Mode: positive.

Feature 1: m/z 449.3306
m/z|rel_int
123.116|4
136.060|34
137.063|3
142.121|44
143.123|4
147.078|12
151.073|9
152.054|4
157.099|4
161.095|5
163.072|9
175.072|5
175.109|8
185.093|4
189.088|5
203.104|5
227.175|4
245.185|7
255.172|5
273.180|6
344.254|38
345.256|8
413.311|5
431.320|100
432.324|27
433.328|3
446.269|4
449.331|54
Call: Precursor loses H2O to 431.320. Candidate ion formulas, none certain: C21H45N4O6+, score 0.16. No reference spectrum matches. RT = 309 s

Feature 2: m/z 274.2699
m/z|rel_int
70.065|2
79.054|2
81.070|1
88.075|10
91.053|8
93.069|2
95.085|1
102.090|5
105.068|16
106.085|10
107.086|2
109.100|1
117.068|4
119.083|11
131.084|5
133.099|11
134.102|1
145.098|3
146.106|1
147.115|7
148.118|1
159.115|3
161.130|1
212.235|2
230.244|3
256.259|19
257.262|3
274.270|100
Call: Precursor loses H2O to 256.259. Fragments with one fitting formula: 70.065 C4H8N+. No confident formula. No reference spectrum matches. RT = 322 s

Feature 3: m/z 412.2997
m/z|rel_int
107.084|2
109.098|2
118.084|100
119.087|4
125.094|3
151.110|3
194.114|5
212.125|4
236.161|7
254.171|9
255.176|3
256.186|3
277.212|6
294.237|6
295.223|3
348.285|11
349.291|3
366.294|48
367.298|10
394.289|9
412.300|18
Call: Precursor loses CH2O2 to 366.294, CH2O2 + H2O to 348.285. No confident formula. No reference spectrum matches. RT = 317 s

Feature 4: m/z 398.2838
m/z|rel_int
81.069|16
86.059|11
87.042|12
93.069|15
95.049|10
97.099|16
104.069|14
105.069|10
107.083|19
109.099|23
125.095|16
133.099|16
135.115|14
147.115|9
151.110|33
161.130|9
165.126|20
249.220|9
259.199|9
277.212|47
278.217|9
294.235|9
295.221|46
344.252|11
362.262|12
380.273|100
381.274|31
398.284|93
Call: Precursor loses H2O to 380.273, 2 H2O to 362.262, 3 H2O to 344.252. Fragments with one fitting formula: 86.059 C4H8NO+. No confident formula. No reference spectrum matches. RT = 300 s

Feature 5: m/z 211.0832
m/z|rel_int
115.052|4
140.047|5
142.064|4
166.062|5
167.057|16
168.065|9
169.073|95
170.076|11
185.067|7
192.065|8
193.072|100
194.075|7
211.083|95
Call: Precursor loses H2O to 193.072, C2H2O to 169.073. Candidate ion formulas, none certain: C8H11N4O3+, score 0.49. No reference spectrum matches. RT = 299 s

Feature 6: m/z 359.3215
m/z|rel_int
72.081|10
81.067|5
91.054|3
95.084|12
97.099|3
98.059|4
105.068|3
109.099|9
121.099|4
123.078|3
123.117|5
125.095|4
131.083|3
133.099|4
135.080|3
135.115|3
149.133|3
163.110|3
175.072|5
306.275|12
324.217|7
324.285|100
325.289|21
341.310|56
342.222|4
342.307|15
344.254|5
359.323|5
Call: Precursor loses H2O to 341.310, H2O + NH3 to 324.285. Fragments with one fitting formula: 72.081 C4H10N+. No confident formula. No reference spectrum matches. RT = 303 s

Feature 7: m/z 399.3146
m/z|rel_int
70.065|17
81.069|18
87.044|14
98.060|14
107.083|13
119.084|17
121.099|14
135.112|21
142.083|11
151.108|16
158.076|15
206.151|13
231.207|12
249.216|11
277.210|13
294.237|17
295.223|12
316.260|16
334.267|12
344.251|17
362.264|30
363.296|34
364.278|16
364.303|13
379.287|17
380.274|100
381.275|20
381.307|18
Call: Precursor loses H2O + NH3 to 364.278. Fragments with one fitting formula: 135.112 C5H15N2O2+, 87.044 C4H7O2+, 70.065 C4H8N+. Commonly read as 70.065 (proline immonium), though other structures fit. No confident formula. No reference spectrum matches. RT = 297 s

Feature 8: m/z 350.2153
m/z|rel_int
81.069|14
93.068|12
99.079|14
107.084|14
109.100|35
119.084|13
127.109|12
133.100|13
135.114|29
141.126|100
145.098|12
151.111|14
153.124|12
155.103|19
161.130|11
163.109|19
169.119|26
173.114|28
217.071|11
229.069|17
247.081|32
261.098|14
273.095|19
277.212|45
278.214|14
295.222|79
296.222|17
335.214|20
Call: Fragments with one fitting formula: 81.069 C6H9+. No confident formula. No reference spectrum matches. RT = 315 s

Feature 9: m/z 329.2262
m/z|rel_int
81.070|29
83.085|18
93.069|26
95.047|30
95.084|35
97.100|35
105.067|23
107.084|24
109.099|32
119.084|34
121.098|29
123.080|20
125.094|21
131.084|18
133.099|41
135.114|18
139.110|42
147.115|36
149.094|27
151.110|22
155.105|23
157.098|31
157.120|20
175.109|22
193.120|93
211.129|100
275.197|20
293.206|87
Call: Precursor loses 2 H2O to 293.206. Fragments with one fitting formula: 97.100 C7H13+, 83.085 C6H11+, 81.070 C6H9+. No confident formula. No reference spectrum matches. RT = 309 s

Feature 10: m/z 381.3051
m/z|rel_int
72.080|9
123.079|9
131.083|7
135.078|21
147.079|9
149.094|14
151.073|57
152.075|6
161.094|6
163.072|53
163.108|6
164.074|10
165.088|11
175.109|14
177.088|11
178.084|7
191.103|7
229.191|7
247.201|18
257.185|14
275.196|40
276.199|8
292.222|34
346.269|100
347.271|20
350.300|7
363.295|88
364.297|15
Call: Precursor loses H2O to 363.295, H2O + NH3 to 346.269. Fragments with one fitting formula: 72.080 C4H10N+. No confident formula. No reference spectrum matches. RT = 316 s

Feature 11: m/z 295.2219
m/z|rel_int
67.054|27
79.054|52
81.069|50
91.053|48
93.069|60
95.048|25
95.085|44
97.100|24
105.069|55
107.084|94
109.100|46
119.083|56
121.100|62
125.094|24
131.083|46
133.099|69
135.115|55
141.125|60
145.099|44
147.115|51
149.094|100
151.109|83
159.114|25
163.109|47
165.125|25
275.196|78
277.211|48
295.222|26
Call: Precursor loses H2O to 277.211. Fragments with one fitting formula: 97.100 C7H13+, 93.069 C7H9+, 79.054 C6H7+, 67.054 C5H7+. No confident formula. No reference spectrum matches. RT = 316 s

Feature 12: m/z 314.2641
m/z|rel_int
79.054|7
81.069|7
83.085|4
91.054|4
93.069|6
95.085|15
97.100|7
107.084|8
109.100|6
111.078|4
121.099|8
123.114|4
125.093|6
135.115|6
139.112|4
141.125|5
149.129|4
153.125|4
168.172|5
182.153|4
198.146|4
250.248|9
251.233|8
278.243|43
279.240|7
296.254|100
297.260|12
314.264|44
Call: Precursor loses H2O to 296.254, 2 H2O to 278.243. Fragments with one fitting formula: 97.100 C7H13+. No confident formula. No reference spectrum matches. RT = 299 s

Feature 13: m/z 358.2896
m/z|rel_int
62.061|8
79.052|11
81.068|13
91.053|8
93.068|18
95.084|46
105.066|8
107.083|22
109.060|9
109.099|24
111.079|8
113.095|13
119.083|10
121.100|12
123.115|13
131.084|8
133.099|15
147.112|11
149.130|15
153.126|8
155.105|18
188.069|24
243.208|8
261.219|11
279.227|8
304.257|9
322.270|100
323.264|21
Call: Precursor loses 2 H2O to 322.270. Fragments with one fitting formula: 147.112 C6H15N2O2+, 62.061 C2H8NO+. No confident formula. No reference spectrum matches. RT = 317 s

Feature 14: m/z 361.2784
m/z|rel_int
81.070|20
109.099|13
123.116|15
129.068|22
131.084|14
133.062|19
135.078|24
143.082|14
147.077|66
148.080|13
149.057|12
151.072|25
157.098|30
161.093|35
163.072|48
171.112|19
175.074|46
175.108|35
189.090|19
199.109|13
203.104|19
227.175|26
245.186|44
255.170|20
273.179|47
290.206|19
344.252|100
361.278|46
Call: Precursor loses NH3 to 344.252. Candidate ion formulas, none certain: C17H37N4O4+, score 0.62. The first would be C17H36N4O4 as [M+H]+. If C17H37N4O4+: peaks explained: 344.252 C17H34N3O4+, 290.206 C13H28N3O4+, 273.179 C13H25N2O4+, 245.186 C12H25N2O3+, 227.175 C12H23N2O2+, 203.104 C8H15N2O4+, 175.108 C7H15N2O3+, 171.112 C8H15N2O2+, 163.072 C5H11N2O4+, 161.093 C6H13N2O3+, 157.098 C7H13N2O2+, 151.072 C4H11N2O4+, 147.077 C5H11N2O3+, 143.082 C6H11N2O2+, 133.062 C4H9N2O3+, 123.116 C9H15+, 81.070 C6H9+. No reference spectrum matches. RT = 298 s

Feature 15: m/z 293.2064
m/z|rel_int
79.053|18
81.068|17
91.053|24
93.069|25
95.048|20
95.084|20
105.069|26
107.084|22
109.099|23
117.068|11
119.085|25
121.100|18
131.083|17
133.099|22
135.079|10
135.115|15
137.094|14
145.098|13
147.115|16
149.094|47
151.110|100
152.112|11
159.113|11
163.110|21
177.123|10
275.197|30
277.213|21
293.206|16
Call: Precursor loses H2O to 275.197. No confident formula. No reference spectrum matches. RT = 322 s

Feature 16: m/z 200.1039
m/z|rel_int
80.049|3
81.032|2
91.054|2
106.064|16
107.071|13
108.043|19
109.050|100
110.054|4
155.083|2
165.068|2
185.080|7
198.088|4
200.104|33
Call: Candidate ion formulas, none certain: C6H19NO4P+, score 0.69. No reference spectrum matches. RT = 316 s

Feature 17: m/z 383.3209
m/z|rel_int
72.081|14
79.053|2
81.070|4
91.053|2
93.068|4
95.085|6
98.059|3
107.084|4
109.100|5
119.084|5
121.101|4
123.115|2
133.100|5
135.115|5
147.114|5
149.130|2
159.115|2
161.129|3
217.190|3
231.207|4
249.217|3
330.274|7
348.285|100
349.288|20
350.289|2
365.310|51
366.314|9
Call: Precursor loses H2O to 365.310, H2O + NH3 to 348.285. Fragments with one fitting formula: 72.081 C4H10N+. No confident formula. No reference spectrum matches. RT = 301 s

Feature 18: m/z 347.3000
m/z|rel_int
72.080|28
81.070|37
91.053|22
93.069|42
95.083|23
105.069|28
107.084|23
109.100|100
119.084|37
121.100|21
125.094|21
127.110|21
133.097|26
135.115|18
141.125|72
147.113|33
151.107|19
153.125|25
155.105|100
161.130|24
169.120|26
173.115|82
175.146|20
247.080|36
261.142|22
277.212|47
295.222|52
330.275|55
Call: Precursor loses NH3 to 330.275. Fragments with one fitting formula: 151.107 C5H15N2O3+, 81.070 C6H9+, 72.080 C4H10N+. No confident formula. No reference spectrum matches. RT = 319 s

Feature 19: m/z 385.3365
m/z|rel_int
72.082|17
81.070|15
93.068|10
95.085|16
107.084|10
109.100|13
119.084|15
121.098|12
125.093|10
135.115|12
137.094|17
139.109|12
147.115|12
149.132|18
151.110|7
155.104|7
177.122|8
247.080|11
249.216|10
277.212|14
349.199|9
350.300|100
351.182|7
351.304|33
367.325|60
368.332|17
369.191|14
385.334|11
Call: Precursor loses H2O to 367.325, H2O + NH3 to 350.300. Fragments with one fitting formula: 81.070 C6H9+, 72.082 C4H10N+. No confident formula. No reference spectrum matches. RT = 319 s

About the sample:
Source given for the study: food metagenome
Instrument: maXis
Preparation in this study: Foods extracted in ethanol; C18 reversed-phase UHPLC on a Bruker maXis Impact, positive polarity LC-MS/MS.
Sample: extract: ethanol; dose: 1x dilution; material: food; method: C18 RP-UHPLC, positive mode, maXis Impact
Project: FOOD Project - Plate 1
